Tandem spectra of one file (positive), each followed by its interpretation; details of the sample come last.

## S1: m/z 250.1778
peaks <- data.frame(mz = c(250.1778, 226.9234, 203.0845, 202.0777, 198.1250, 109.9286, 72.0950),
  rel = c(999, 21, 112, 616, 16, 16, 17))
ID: The ion is C13H25NNaO2+. This ion alone may not settle the call. Retention 473 s.

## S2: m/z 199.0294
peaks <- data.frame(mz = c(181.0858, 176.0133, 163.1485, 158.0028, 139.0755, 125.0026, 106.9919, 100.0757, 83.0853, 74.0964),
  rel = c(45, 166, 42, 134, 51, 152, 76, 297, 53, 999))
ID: No confident formula. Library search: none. Retention 473 s.

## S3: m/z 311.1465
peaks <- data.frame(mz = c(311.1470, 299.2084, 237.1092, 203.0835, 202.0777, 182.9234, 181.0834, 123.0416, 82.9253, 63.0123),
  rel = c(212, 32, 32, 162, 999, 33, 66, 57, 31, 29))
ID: Ion formula probably C14H24NaO6+. This ion alone may not settle the call. Some main peaks are unassigned, so the spectrum may be mixed. Retention 472 s.

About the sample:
Mass spectrometer: Orbitrap Exploris 480
Study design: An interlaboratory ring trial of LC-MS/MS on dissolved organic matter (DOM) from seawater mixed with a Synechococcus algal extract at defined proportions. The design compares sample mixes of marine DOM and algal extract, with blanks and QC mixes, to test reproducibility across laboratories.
Sample: run type: blank; method: Pos mode, MS2, Orbitrap Exploris 480, C18
Study: DOM Interlab Ring Trial LCMS - Lab 26
